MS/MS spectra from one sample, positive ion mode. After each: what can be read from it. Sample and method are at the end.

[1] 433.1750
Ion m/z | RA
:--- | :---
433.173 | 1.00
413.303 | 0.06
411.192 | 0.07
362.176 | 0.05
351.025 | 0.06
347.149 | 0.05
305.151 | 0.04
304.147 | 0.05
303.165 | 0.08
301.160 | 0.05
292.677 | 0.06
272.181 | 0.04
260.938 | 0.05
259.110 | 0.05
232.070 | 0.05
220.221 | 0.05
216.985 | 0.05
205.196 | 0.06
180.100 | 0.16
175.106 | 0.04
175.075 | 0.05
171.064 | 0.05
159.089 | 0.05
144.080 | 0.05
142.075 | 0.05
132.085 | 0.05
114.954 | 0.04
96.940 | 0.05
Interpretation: Composition C23H26N2NaO5+; not identified further. Another ion of the same compound would help confirm this. RT = 3.4 min

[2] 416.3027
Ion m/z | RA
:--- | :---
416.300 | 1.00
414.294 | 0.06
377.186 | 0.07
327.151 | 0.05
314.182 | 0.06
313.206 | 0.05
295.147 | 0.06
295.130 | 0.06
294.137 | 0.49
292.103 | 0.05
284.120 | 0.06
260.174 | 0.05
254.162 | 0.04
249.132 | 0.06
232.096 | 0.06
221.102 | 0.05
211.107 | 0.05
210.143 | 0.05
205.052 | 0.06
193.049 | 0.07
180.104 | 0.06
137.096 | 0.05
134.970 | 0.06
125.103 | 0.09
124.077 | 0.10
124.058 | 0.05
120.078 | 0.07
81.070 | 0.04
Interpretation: Fragments with one fitting formula: 124.077 C7H10NO+, 81.070 C6H9+. RT = 3.4 min

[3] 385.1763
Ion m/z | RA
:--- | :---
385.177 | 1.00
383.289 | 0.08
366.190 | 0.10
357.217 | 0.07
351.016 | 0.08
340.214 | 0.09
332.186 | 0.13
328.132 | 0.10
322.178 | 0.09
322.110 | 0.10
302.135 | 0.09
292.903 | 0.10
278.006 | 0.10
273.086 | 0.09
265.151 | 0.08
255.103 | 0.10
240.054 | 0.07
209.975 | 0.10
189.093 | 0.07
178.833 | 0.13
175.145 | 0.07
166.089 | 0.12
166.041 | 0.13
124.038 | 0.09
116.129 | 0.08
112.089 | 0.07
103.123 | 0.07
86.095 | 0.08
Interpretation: Best ion formula, uncertain: C21H25N2O5+. This scan alone may not settle the call. RT = 3.5 min

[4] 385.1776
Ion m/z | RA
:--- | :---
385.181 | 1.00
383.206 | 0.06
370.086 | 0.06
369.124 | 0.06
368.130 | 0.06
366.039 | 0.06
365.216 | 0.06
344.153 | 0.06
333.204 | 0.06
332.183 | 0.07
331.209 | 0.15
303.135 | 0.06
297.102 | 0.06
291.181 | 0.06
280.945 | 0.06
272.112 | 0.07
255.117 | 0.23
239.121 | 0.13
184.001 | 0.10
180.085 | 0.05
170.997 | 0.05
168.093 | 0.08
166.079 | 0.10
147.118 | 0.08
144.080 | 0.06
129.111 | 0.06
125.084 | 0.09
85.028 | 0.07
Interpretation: Mass differences fit C6H10O4 to 239.121. Fragments with one fitting formula: 147.118 C11H15+, 85.028 C4H5O2+. RT = 3.5 min

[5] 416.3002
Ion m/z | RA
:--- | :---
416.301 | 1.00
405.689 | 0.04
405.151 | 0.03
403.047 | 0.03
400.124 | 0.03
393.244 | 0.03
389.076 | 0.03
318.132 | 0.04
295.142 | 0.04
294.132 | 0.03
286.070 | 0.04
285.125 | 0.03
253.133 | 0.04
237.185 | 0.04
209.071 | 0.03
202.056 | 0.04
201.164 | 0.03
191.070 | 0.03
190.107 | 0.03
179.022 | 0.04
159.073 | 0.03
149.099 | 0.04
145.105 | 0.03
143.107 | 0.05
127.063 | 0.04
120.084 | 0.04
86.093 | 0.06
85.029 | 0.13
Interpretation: Best ion formula, uncertain: C22H42NO6+. This spectrum alone may not be enough to confirm it. RT = 3.5 min

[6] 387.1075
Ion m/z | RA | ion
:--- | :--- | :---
385.173 | 0.40 | 
369.097 | 0.23 | C20H17O7+
351.086 | 0.96 | C20H15O6+
343.123 | 0.31 | 
341.105 | 0.30 | C19H17O6+
327.086 | 0.17 | C18H15O6+
326.115 | 0.23 | 
326.077 | 0.50 | 
325.106 | 0.87 | C19H17O5+
323.090 | 0.45 | C19H15O5+
311.058 | 0.14 | 
307.095 | 0.21 | C19H15O4+
292.071 | 0.17 | 
283.093 | 0.16 | 
283.062 | 0.16 | C16H11O5+
279.096 | 0.19 | 
265.085 | 0.19 | C17H13O3+
237.095 | 0.13 | 
219.066 | 0.35 | C12H11O4+
205.055 | 0.17 | 
201.059 | 0.24 | 
194.054 | 0.15 | 
193.049 | 1.00 | C10H9O4+
165.056 | 0.14 | C9H9O3+
153.056 | 0.15 | 
150.067 | 0.20 | 
135.042 | 0.13 | 
121.069 | 0.12 | 
Interpretation: Tentatively DCA-CC, COc1cc(C2Oc3c(OC)cc(C=CC(=O)O)cc3C2C(=O)O)ccc1O or a related isomer (C20H18O8, [M+H]+). RT = 3.5 min.
Ranked candidates for C20H18O8 [M+H]+: DCA-CC, COc1cc(C2Oc3c(OC)cc(C=CC(=O)O)cc3C2C(=O)O)ccc1O 0.28; 8,5'-Diferulic acid, COc1cc(C=C(C(=O)O)c2cc(C=CC(=O)O)cc(OC)c2O)ccc1O 0.12; COc1cc(C=C2C(=O)OC(c3ccc(O)c(OC)c3)C2C(=O)O)ccc1O 0.09; COc1ccc(C2Oc3c(OC)ccc(C=CC(=O)O)c3C2C(=O)O)cc1O 0.05; COc1cc(C(=CC(=O)O)c2cc(C=CC(=O)O)cc(OC)c2O)ccc1O 0.03; not listed 0.43

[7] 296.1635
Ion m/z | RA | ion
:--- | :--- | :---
296.164 | 0.27 | precursor
290.003 | 0.08 | 
286.163 | 0.09 | 
285.155 | 0.11 | 
283.122 | 0.09 | 
282.863 | 0.08 | 
264.127 | 0.11 | 
250.941 | 0.06 | 
230.172 | 0.07 | 
223.110 | 0.05 | C16H15O+
210.109 | 0.06 | 
208.106 | 0.07 | 
197.107 | 0.05 | 
194.095 | 0.08 | C14H12N+
180.104 | 0.08 | 
157.100 | 0.07 | C12H13+
150.066 | 0.07 | 
147.951 | 0.05 | 
132.082 | 0.06 | C9H10N+
126.088 | 0.07 | 
125.083 | 0.43 | 
124.076 | 1.00 | C7H10NO+
123.056 | 0.05 | 
120.082 | 0.06 | 
110.059 | 0.06 | C6H8NO+
102.976 | 0.07 | 
97.992 | 0.12 | 
96.073 | 0.06 | 
Interpretation: Best ion formula, uncertain: C19H22NO2+. This scan alone may not settle the call. RT = 3.6 min

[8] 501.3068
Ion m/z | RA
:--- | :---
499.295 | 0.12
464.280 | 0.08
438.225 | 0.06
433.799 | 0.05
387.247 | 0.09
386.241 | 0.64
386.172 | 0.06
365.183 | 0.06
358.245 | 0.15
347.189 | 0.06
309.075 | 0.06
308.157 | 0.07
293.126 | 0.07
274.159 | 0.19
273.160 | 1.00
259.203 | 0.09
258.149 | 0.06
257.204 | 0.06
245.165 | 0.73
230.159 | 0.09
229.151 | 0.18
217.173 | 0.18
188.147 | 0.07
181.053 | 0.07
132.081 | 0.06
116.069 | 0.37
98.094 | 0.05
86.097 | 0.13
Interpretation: Fragments with one fitting formula: 132.081 C9H10N+, 116.069 C5H10NO2+, 86.097 C5H12N+. RT = 3.7 min

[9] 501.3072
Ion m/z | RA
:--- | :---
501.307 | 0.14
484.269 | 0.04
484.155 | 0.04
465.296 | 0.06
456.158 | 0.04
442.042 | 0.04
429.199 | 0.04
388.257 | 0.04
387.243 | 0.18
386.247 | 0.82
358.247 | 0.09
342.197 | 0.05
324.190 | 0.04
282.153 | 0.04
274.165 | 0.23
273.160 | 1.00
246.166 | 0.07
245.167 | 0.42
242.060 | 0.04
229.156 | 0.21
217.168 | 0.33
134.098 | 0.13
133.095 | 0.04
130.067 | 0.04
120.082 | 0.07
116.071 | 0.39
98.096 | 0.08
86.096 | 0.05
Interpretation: Fragments with one fitting formula: 134.098 C9H12N+, 116.071 C5H10NO2+, 98.096 C6H12N+, 86.096 C5H12N+. RT = 3.7 min

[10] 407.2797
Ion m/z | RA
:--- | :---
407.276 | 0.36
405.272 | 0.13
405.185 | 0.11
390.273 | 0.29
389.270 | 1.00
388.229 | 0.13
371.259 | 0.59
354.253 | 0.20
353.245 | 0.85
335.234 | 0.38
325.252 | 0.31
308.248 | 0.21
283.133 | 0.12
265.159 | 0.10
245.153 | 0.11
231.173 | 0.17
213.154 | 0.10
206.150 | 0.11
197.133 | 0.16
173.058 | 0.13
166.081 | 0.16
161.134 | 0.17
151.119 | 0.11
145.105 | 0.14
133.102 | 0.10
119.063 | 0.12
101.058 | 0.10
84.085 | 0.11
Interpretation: Composition C24H39O5+; not identified further. This scan alone may not settle the call. RT = 3.8 min

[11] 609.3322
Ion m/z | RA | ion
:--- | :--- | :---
609.325 | 0.37 | precursor
607.308 | 0.10 | 
606.331 | 0.13 | 
527.492 | 0.09 | 
484.238 | 0.15 | 
462.148 | 0.11 | 
348.126 | 0.08 | C21H18NO4+
339.018 | 0.10 | 
304.175 | 0.18 | 
304.137 | 0.08 | 
303.170 | 1.00 | C17H23N2O3+
245.734 | 0.08 | 
243.157 | 0.20 | 
221.137 | 0.24 | 
203.129 | 0.08 | 
199.125 | 0.23 | 
181.099 | 0.12 | 
180.101 | 0.73 | C10H14NO2+
177.112 | 0.33 | 
177.053 | 0.10 | 
164.073 | 0.11 | 
155.095 | 0.10 | 
146.095 | 0.16 | 
133.087 | 0.69 | 
131.068 | 0.08 | 
124.079 | 0.24 | 
120.079 | 0.08 | 
89.059 | 0.74 | 
Interpretation: Ion C33H45N4O7+, likely [M+H]+ of C33H44N4O7; structure open. Class: Tetrapyrroles and derivatives. RT = 3.8 min

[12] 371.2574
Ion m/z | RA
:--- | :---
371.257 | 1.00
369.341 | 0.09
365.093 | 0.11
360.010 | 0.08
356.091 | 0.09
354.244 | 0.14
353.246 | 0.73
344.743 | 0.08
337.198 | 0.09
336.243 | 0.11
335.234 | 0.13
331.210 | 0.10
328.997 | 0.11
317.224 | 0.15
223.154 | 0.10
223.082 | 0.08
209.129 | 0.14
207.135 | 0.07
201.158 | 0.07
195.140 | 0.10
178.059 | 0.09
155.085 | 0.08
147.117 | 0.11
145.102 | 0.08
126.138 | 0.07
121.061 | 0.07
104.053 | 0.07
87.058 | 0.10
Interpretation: Composition C24H35O3+; not identified further. RT = 3.9 min

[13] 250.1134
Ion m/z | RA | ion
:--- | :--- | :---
250.110 | 1.00 | precursor
248.122 | 0.07 | 
241.219 | 0.06 | 
241.096 | 0.07 | 
238.120 | 0.06 | 
235.105 | 0.05 | 
231.092 | 0.05 | 
229.990 | 0.04 | 
224.073 | 0.06 | 
223.117 | 0.07 | 
208.031 | 0.08 | 
196.096 | 0.09 | 
193.045 | 0.05 | 
185.097 | 0.04 | 
184.041 | 0.04 | 
183.092 | 0.06 | 
183.053 | 0.06 | 
182.049 | 0.79 | C6H8N5S+
169.956 | 0.06 | 
167.019 | 0.06 | 
165.023 | 0.16 | C6H5N4S+
150.002 | 0.06 | 
139.107 | 0.05 | 
134.050 | 0.06 | 
131.089 | 0.05 | 
126.031 | 0.05 | 
122.092 | 0.06 | 
Interpretation: Ion C11H16N5S+, likely [M+H]+ of C11H15N5S; structure open. Class: Imidazopyrimidines. This scan alone may not settle the call. RT = 3.9 min.
Ranked candidates for C11H15N5S [M+H]+: N-(3-methylbut-2-enyl)-2-methylsulfanyl-7H-purin-6-amine, CSc1nc(NCC=C(C)C)c2[nH]cnc2n1 0.31; not listed 0.69

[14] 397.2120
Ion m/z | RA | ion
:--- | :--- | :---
397.214 | 0.13 | precursor
351.957 | 0.06 | 
344.180 | 0.09 | 
334.207 | 0.05 | 
303.086 | 0.05 | 
302.158 | 0.05 | 
294.058 | 0.06 | 
287.178 | 0.06 | C22H23+
273.134 | 0.28 | 
273.103 | 0.07 | 
272.130 | 1.00 | C16H18NO3+
272.092 | 0.07 | C15H14NO4+
270.084 | 0.06 | 
257.094 | 0.07 | C14H13N2O3+
256.049 | 0.07 | 
250.141 | 0.06 | 
209.032 | 0.06 | 
207.105 | 0.06 | 
206.120 | 0.06 | 
199.102 | 0.11 | 
194.240 | 0.07 | 
174.136 | 0.05 | 
167.065 | 0.07 | 
165.094 | 0.05 | 
125.077 | 0.06 | 
124.074 | 0.05 | 
96.083 | 0.05 | 
85.031 | 0.06 | 
Interpretation: Best ion formula, uncertain: C23H29N2O4+. RT = 3.9 min

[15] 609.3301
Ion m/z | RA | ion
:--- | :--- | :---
609.335 | 0.23 | precursor
607.222 | 0.11 | 
589.310 | 0.18 | 
587.036 | 0.12 | 
571.294 | 0.11 | 
570.957 | 0.11 | 
550.725 | 0.11 | 
500.773 | 0.12 | 
484.239 | 0.24 | 
465.257 | 0.18 | 
447.236 | 0.14 | 
431.280 | 0.11 | 
418.727 | 0.10 | 
361.121 | 0.11 | C21H17N2O4+
331.093 | 0.23 | C16H15N2O6+
324.144 | 0.13 | C16H22NO6+
304.174 | 0.23 | 
303.171 | 0.64 | C17H23N2O3+
303.118 | 0.12 | 
287.140 | 0.25 | C16H19N2O3+
246.101 | 0.11 | C16H12N3+
220.118 | 0.12 | C9H18NO5+
182.082 | 0.18 | C9H12NO3+
181.109 | 0.12 | C8H13N4O+
180.103 | 1.00 | C10H14NO2+
177.061 | 0.12 | C4H9N4O4+
150.031 | 0.12 | 
140.999 | 0.11 | 
Interpretation: Best ion formula, uncertain: C33H45N4O7+. This scan alone may not settle the call. RT = 3.9 min

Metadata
Organism: Homo sapiens
Instrument: impact
Extract: ethanol-water (9:1)
Material: feces
Time: day 6
Clinical group: healthy
Method: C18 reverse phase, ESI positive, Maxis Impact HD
Dataset: Malawi Legume Study
Tags: Stool, metabolomics
MassIVE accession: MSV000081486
